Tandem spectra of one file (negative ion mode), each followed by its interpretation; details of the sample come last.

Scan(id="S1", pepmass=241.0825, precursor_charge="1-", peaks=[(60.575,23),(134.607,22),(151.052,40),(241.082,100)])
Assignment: Composition C10H13N2O5-; not identified further. This scan alone may not settle the call. tR 1.9 min. Energy setting: 30.

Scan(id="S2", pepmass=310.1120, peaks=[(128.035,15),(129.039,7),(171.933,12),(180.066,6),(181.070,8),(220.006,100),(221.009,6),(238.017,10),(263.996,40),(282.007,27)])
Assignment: Composition C14H17N2O6-; not identified further. The selected precursor is its M+1 isotope peak. The spectrum may be mixed. tR 1.9 min. Energy setting: 30.

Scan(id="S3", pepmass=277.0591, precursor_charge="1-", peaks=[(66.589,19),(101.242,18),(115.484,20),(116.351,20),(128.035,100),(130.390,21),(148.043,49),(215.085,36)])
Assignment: Tentative composition C10H14ClN2O5-. This scan alone may not settle the call. Some main peaks are unassigned, so the spectrum may be mixed. tR 2.0 min. Energy setting: 30.

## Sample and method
Organism: Mus musculus
Instrument: Thermo Orbitrap Exploris 120
Preparation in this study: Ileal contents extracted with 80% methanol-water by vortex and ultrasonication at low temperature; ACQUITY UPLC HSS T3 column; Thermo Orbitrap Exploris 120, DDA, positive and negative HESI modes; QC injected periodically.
Sample: dose: 24 mg/kg; treatment: sodium fluoride (gavage); strain: C57BL/6J; material: ileal contents; time: 8 weeks; extract: 80% methanol-water
Study: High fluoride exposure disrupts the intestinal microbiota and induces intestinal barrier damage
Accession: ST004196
